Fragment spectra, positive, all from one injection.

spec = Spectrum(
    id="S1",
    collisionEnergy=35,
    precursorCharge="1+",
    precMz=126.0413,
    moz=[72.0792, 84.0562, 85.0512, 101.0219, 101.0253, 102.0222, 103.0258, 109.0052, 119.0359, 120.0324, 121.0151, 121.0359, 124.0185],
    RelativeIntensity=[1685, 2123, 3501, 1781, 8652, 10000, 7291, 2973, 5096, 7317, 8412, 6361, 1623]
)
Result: No annotation. Retention time: 15.4 min.

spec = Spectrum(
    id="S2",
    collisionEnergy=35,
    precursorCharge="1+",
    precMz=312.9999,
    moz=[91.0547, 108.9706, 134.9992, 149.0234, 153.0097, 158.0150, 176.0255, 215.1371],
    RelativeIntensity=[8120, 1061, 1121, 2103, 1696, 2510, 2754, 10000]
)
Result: Fragments with one fitting formula: 149.0234 C8H5O3+, 91.0547 C7H7+. Retention time: 15.4 min.

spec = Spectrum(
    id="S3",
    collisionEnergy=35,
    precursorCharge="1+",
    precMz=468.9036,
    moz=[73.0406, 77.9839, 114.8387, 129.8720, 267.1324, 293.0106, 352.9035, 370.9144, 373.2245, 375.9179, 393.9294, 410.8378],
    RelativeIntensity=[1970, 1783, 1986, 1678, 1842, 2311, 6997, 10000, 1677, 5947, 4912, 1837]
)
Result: Likely inorganic or metal-containing ion. (p = 0.80). Retention time: 15.4 min.

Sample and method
Instrument: Q Exactive
Study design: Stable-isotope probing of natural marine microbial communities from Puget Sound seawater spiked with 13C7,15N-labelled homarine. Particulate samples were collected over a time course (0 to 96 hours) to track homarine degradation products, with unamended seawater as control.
Run details: latitude and longitude as deposited: 48.15 N, 123.01 W; treatment: 13C7,15N-labelled homarine; material: marine particulate matter on filter; dose: 90 nM; method: HILIC positive mode DDA; time: 48 hours; setting: Puget Sound seawater, 8 m depth, summer
Dataset: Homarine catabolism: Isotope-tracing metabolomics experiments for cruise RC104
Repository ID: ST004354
